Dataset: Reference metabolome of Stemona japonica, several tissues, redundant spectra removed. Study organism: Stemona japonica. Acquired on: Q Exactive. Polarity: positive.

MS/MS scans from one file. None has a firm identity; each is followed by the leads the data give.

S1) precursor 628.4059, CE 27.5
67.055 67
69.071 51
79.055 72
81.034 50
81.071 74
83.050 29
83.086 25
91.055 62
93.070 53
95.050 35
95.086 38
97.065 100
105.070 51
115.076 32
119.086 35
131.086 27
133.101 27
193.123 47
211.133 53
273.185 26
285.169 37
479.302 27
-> By mass alone: 133.101 C10H13+, 131.086 C10H11+, 119.086 C9H11+, 115.076 C6H11O2+, 105.070 C8H9+, 97.065 C6H9O+, 95.086 C7H11+, 95.050 C6H7O+, 93.070 C7H9+, 91.055 C7H7+. Formula: undetermined. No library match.

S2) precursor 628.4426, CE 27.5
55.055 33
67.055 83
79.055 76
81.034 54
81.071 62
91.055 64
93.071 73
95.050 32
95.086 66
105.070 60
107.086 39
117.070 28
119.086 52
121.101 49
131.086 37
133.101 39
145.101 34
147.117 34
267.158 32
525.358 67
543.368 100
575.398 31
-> By mass alone: 147.117 C11H15+, 145.101 C11H13+, 133.101 C10H13+, 131.086 C10H11+, 121.101 C9H13+, 119.086 C9H11+, 117.070 C9H9+, 107.086 C8H11+, 105.070 C8H9+, 95.086 C7H11+, 95.050 C6H7O+, 93.071 C7H9+, 81.071 C6H9+, 81.034 C5H5O+. Formula: undetermined. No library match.

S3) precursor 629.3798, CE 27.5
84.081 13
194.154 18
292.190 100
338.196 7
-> By mass alone: 84.081 C5H10N+. Formula candidates: C35H53N2O8+, score 0.45. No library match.

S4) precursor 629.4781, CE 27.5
55.055 17 C4H7+
67.055 73 C5H7+
69.071 17 C5H9+
71.086 46 C5H11+
79.055 54 C6H7+
81.071 78 C6H9+
91.055 42 C7H7+
93.071 82 C7H9+
95.086 55 C7H11+
99.081 26 C6H11O+
105.070 23 C8H9+
107.086 42 C8H11+
109.101 21 C8H13+
119.086 25 C9H11+
121.102 36 C9H13+
135.117 33 C10H15+
179.143 62 C12H19O+
277.217 51 C18H29O2+
335.258 56 C21H35O3+
351.253 42 C21H35O4+
611.468 100 C39H63O5+
629.473 25 C39H65O6+ precursor
-> Tentative composition C39H65O6+.

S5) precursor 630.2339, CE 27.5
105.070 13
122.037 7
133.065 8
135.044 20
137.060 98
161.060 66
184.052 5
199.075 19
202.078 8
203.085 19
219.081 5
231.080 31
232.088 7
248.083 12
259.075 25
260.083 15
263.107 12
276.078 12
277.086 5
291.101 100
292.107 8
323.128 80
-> Formula candidates: C35H36NO10+, score 0.51. Under C35H36NO10+: fragments: 323.128 C20H19O4+, 291.101 C19H15O3+, 277.086 C18H13O3+, 263.107 C18H15O2+, 259.075 C18H11O2+, 231.080 C17H11O+, 219.081 C16H11O+, 203.085 C16H11+, 199.075 C13H11O2+, 161.060 C10H9O2+, 137.060 C8H9O2+, 135.044 C8H7O2+, 133.065 C9H9O+, 105.070 C8H9+. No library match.

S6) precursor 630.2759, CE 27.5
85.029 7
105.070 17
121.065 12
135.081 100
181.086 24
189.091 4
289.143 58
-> By mass alone: 135.081 C9H11O+, 121.065 C8H9O+, 105.070 C8H9+, 85.029 C4H5O2+. Formula: undetermined. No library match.

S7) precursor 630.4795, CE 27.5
55.055 8 C4H7+
57.071 35 C4H9+
67.055 12 C5H7+
71.086 23 C5H11+
73.066 10 C4H9O+
79.055 7 C6H7+
81.071 11 C6H9+
85.102 20 C6H13+
87.045 8 C4H7O2+
89.060 100 C4H9O2+
91.055 8 C7H7+
93.070 12 C7H9+
95.086 7 C7H11+
105.070 7 C8H9+
107.086 7 C8H11+
117.091 8 C6H13O2+
133.086 53 C6H13O3+
177.112 22 C8H17O4+
243.232 12 C15H31O2+
527.373 10
545.384 9
613.452 8 C31H65O11+
-> [M+NH4]+ of C31H64O11; a weak lead is CCCCCCCCCCCOCCOCCOCCOCCOCCOCCOCCOCCOCCOCCO or something close to it. Class: Organooxygen compounds. Confidence 0.57.
Ranked candidates for C31H64O11 [M+NH4]+: CCCCCCCCCCCOCCOCCOCCOCCOCCOCCOCCOCCOCCOCCO 57% | none of these 43%

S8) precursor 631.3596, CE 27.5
67.055 5 C5H7+
81.034 4 C5H5O+
81.071 4 C6H9+
93.070 4 C7H9+
146.060 100 C9H8NO+
160.075 4 C10H10NO+
188.071 6 C11H10NO2+
192.066 47 C10H10NO3+
234.076 8 C12H12NO4+
-> Tentative composition C34H51N2O9+. Confidence 0.83.
